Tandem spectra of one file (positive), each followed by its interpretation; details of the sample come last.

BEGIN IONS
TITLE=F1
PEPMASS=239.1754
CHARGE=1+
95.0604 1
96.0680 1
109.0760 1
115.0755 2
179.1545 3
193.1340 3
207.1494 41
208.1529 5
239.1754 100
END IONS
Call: Ion C13H23N2O2+, likely [M+H]+ of C13H22N2O2; structure open. It comes off at 169 s.
Fragment ions: 115.0755 C6H11O2+; 179.1545 C11H19N2+ loss of C2H4O2; 193.1340 C11H17N2O+ loss of C2H6O; 207.1494 C12H19N2O+ loss of CH4O; 239.1754 C13H23N2O2+ precursor

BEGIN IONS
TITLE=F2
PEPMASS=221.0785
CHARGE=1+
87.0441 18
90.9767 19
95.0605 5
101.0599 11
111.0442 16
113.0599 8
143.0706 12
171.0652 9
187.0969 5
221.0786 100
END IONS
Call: Ion formula probably C10H14NaO4+. This ion alone may not settle the call. It comes off at 159 s.
Fragment ions: 87.0441 C4H7O2+; 101.0599 C5H9O2+; 111.0442 C6H7O2+; 113.0599 C6H9O2+; 143.0706 C7H11O3+ loss of C3H3NaO; 171.0652 C8H11O4+ loss of C2H3Na; 221.0786 C10H14NaO4+ precursor

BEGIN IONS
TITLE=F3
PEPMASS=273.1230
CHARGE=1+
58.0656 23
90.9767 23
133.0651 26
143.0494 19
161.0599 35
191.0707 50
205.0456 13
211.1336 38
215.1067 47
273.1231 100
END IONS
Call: Low-mass fragments fit 58.0656 C3H8N+. It comes off at 158 s.

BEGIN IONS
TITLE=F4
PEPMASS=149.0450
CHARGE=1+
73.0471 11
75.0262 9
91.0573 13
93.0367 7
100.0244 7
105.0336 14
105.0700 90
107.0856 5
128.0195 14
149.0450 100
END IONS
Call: Not annotated. It comes off at 169 s.

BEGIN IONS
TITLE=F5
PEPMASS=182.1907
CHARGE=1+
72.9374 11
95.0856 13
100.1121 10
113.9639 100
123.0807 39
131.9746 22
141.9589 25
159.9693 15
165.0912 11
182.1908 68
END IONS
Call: Ion formula probably C12H24N+. Much of the strong signal is not assigned to this ion. It comes off at 164 s.

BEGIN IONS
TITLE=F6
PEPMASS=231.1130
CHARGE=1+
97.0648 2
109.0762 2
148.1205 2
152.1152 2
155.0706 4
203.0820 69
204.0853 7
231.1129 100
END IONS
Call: Ion C13H15N2O2+, likely [M+H]+ of C13H14N2O2; structure open. It comes off at 163 s.
Fragment ions: 203.0820 C11H11N2O2+ loss of C2H4; 231.1129 C13H15N2O2+ precursor

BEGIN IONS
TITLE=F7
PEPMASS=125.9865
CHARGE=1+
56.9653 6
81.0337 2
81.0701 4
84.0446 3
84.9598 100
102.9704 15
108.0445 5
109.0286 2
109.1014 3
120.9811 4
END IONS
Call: Reads as calcium adduct ion (CaC3H4NO2+). It comes off at 157 s.

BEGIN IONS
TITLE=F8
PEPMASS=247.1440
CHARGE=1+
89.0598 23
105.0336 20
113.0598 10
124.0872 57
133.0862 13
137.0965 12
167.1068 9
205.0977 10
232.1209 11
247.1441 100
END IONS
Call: Ion formula probably C14H19N2O2+. The call may need more than this one scan. It comes off at 155 s.
Fragment ions: 105.0336 C7H5O+; 113.0598 C6H9O2+; 137.0965 C9H13O+; 167.1068 C10H15O2+ loss of C4H4N2; 205.0977 C11H13N2O2+ loss of C3H6; 232.1209 C13H16N2O2+•; 247.1441 C14H19N2O2+ precursor

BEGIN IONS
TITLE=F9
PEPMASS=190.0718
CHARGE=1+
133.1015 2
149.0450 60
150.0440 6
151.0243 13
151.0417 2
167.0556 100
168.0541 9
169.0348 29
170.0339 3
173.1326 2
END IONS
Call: Reads as siloxane background ion. It comes off at 170 s.

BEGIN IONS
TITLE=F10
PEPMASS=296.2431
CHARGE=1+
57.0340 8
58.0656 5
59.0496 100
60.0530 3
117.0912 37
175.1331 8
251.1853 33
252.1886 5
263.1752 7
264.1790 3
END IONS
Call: Ion formula probably C14H34NO5+. It comes off at 168 s.
Fragment ions: 57.0340 C3H5O+; 59.0496 C3H7O+; 117.0912 C6H13O2+; 251.1853 C12H27O5+ loss of C2H7N
Ranked candidates for C14H30O5 [M+NH4]+: CCOCC(C)OCC(C)OCC(C)OCC(C)O 0.27; 2-[2-[2-(2-ethoxypropoxy)propoxy]propoxy]propan-1-ol, CCOC(C)COC(C)COC(C)COC(C)CO 0.08; CCOCCCOCCCOCCCOCCCO (in silico) 0.03; none of these 0.62

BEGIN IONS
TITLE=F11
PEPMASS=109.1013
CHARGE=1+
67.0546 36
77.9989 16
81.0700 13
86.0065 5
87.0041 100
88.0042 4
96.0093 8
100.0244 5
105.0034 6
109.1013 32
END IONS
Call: Ion formula C8H13+; adduct and structure open. This scan alone may not settle the call. Much of the strong signal is not assigned to this ion. It comes off at 170 s.

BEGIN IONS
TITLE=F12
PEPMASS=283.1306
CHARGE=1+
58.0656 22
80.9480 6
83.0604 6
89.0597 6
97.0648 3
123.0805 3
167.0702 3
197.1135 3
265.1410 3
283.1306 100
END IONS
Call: Low-mass fragments fit 123.0805 C8H11O+, 97.0648 C6H9O+, 89.0597 C4H9O2+, 83.0604 C4H7N2+, 58.0656 C3H8N+. It comes off at 172 s.

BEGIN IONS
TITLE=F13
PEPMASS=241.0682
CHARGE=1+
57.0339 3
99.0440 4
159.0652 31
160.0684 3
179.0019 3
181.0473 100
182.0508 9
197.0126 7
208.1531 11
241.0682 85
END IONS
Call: Likely triacetin, CC(=O)OCC(COC(C)=O)OC(C)=O (C9H14O6, [M+Na]+). Class: Glycerolipids. It comes off at 173 s.
Fragment ions: 159.0652 C7H11O4+ loss of C2H3NaO2; 181.0473 C7H10NaO4+ loss of C2H4O2; 241.0682 C9H14NaO6+ precursor
Ranked candidates for C9H14O6 [M+Na]+: triacetin, CC(=O)OCC(COC(C)=O)OC(C)=O 0.87; none of these 0.13

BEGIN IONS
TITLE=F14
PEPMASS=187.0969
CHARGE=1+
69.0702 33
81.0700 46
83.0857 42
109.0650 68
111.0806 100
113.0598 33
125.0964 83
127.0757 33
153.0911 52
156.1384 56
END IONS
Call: Ion C9H15O4+, likely [M+H]+ of C9H14O4; structure open. It comes off at 160 s.
Fragment ions: 69.0702 C5H9+; 81.0700 C6H9+; 83.0857 C6H11+; 109.0650 C7H9O+ loss of C2H6O3; 111.0806 C7H11O+ loss of C2H4O3; 113.0598 C6H9O2+ loss of C3H6O2; 125.0964 C8H13O+ loss of CH2O3; 127.0757 C7H11O2+ loss of C2H4O2

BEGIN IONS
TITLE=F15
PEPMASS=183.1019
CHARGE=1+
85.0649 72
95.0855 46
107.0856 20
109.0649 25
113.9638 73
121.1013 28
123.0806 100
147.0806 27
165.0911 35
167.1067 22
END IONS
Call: Ion formula probably C10H15O3+. It comes off at 153 s.
Fragment ions: 85.0649 C5H9O+ loss of C5H6O2; 95.0855 C7H11+ loss of C3H4O3; 107.0856 C8H11+ loss of C2H4O3; 109.0649 C7H9O+ loss of C3H6O2; 121.1013 C9H13+ loss of CH2O3; 123.0806 C8H11O+ loss of C2H4O2; 147.0806 C10H11O+ loss of 2 H2O; 165.0911 C10H13O2+ loss of H2O

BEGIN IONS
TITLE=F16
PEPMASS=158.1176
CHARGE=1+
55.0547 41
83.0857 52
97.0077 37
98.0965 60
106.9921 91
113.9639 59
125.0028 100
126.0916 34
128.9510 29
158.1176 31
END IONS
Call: Ion C8H16NO2+, likely [M+H]+ of C8H15NO2; structure open. Much of the strong signal is not assigned to this ion. It comes off at 159 s.

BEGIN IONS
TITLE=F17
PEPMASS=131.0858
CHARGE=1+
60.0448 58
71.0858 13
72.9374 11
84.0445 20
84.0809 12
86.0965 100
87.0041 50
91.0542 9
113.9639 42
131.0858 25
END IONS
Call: Low-mass fragments fit 91.0542 C7H7+. It comes off at 155 s.

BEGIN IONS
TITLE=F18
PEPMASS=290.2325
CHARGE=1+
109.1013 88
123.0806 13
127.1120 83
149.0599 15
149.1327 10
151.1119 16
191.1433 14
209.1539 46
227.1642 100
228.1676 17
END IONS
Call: Ion C15H32NO4+, likely [M+NH4]+ of C15H28O4; structure open. It comes off at 170 s.
Fragment ions: 109.1013 C8H13+; 123.0806 C8H11O+; 127.1120 C8H15O+; 149.1327 C11H17+; 151.1119 C10H15O+; 191.1433 C13H19O+ loss of C2H13NO3; 209.1539 C13H21O2+ loss of C2H11NO2; 227.1642 C13H23O3+ loss of C2H9NO

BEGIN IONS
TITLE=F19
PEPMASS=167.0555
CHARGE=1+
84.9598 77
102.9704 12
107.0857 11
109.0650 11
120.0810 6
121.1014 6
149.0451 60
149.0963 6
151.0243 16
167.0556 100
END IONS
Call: Ion formula probably C6H7N4O2+. The call may need more than this one scan. It comes off at 169 s.

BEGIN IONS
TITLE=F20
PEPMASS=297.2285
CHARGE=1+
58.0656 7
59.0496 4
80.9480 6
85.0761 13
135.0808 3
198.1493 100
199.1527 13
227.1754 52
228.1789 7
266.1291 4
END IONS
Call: Tentative formulas, best first: C15H29N4O2+ 0.19. Low-mass fragments fit 85.0761 C4H9N2+, 58.0656 C3H8N+. It comes off at 172 s.

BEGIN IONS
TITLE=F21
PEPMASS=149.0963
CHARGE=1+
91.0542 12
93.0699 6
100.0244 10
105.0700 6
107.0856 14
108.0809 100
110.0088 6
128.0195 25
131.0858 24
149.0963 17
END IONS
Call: Ion formula C10H13O+; adduct and structure open. Much of the strong signal is not assigned to this ion. It comes off at 153 s.

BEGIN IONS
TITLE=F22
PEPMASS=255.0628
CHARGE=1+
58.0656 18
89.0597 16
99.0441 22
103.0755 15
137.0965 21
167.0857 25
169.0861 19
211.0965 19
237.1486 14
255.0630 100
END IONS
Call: Low-mass fragments fit 103.0755 C5H11O2+, 99.0441 C5H7O2+, 89.0597 C4H9O2+, 58.0656 C3H8N+. It comes off at 162 s.

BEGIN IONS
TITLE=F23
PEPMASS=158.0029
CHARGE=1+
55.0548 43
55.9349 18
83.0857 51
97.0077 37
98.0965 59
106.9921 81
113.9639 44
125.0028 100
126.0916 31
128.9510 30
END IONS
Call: Not annotated. It comes off at 158 s.

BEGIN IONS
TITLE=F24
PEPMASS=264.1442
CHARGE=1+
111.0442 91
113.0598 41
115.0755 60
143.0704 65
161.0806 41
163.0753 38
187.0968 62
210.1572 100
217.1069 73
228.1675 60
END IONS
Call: Ion C11H22NO6+, likely [M+NH4]+ of C11H18O6; structure open. This scan alone may not settle the call. It comes off at 173 s.
Fragment ions: 111.0442 C6H7O2+; 113.0598 C6H9O2+; 115.0755 C6H11O2+; 143.0704 C7H11O3+; 161.0806 C7H13O4+; 163.0753 C10H11O2+; 187.0968 C9H15O4+ loss of C2H7NO2; 217.1069 C10H17O5+ loss of CH5NO

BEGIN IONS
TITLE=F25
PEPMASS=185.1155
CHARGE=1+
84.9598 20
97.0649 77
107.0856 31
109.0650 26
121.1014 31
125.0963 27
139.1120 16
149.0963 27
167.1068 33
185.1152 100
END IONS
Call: Low-mass fragments fit 125.0963 C8H13O+, 121.1014 C9H13+, 109.0650 C7H9O+, 107.0856 C8H11+, 97.0649 C6H9O+. It comes off at 170 s.

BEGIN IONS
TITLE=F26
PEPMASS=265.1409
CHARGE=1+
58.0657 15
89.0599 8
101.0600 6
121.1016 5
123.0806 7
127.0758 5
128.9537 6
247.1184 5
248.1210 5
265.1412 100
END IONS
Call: Low-mass fragments fit 127.0758 C7H11O2+, 123.0806 C8H11O+, 121.1016 C9H13+, 101.0600 C5H9O2+, 89.0599 C4H9O2+, 58.0657 C3H8N+. It comes off at 158 s.

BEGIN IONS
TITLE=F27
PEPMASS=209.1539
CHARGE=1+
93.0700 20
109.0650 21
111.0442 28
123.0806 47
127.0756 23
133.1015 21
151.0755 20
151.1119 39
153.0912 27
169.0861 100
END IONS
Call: Ion C13H21O2+, likely [M+H]+ of C13H20O2; structure open. It comes off at 161 s.
Fragment ions: 93.0700 C7H9+; 109.0650 C7H9O+; 111.0442 C6H7O2+ loss of C7H14; 123.0806 C8H11O+ loss of C5H10O; 127.0756 C7H11O2+ loss of C6H10; 133.1015 C10H13+ loss of C3H8O2; 151.0755 C9H11O2+ loss of C4H10; 151.1119 C10H15O+ loss of C3H6O; 153.0912 C9H13O2+ loss of C4H8
Ranked candidates for C13H20O2 [M+H]+: CC(=O)C=CC12OC1(C)CCCC2(C)C 0.21; 3,5,5-trimethyl-4-(3-oxobutyl)cyclohex-2-en-1-one, CC(=O)CCC1C(C)=CC(=O)CC1(C)C 0.09; none of these 0.70

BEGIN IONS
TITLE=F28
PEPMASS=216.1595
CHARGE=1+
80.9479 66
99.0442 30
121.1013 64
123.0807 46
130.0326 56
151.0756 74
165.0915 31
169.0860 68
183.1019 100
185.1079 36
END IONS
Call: Ion C11H22NO3+, likely [M+NH4]+ of C11H18O3; structure open. Much of the strong signal is not assigned to this ion. It comes off at 154 s.

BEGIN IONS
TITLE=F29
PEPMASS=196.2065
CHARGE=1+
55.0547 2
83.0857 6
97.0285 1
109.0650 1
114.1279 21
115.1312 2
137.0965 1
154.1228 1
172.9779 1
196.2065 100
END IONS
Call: Tentatively N,N-Dicyclohexylmethylamine, CN(C1CCCCC1)C1CCCCC1 or a related isomer (C13H25N, [M+H]+). It comes off at 166 s.
Fragment ions: 55.0547 C4H7+; 83.0857 C6H11+; 114.1279 C7H16N+ loss of C6H10; 196.2065 C13H26N+ precursor
Ranked candidates for C13H25N [M+H]+: N,N-Dicyclohexylmethylamine, CN(C1CCCCC1)C1CCCCC1 0.39; none of these 0.61

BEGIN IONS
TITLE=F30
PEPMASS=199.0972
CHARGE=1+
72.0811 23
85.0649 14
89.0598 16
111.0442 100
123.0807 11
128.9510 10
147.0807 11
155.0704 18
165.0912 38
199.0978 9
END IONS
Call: Ion formula probably C10H15O4+. It comes off at 161 s.
Fragment ions: 85.0649 C5H9O+; 89.0598 C4H9O2+; 111.0442 C6H7O2+ loss of C4H8O2; 123.0807 C8H11O+ loss of C2H4O3; 155.0704 C8H11O3+ loss of C2H4O; 199.0978 C10H15O4+ precursor

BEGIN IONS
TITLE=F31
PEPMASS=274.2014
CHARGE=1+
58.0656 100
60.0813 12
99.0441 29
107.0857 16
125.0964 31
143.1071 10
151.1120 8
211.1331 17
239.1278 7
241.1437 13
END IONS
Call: Ion C14H28NO4+, likely [M+H]+ of C14H27NO4; structure open. It comes off at 163 s.
Fragment ions: 58.0656 C3H8N+; 60.0813 C3H10N+; 99.0441 C5H7O2+; 107.0857 C8H11+; 125.0964 C8H13O+; 143.1071 C8H15O2+; 211.1331 C12H19O3+ loss of C2H9NO

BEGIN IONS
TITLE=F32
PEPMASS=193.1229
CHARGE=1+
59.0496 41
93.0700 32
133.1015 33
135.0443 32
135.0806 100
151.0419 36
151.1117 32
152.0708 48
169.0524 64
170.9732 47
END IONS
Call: Mass differences fit C2H2O to 151.1117, C2H4O2 to 133.1015. Low-mass fragments fit 135.0806 C9H11O+, 133.1015 C10H13+, 93.0700 C7H9+, 59.0496 C3H7O+. It comes off at 168 s.

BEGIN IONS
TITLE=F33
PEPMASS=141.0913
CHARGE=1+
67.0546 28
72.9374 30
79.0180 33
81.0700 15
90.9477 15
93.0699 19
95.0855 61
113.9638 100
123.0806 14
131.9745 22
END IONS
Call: Ion formula C8H13O2+; adduct and structure open. This ion alone may not settle the call. Much of the strong signal is not assigned to this ion. It comes off at 171 s.

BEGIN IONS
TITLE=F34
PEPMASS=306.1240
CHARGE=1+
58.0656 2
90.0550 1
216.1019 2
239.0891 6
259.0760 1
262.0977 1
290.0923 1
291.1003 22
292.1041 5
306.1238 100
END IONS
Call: Tentative formulas, best first: C18H16N3O2+ 0.46. Low-mass fragments fit 90.0550 C3H8NO2+, 58.0656 C3H8N+. It comes off at 162 s.

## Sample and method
This injection: blank injection
Repository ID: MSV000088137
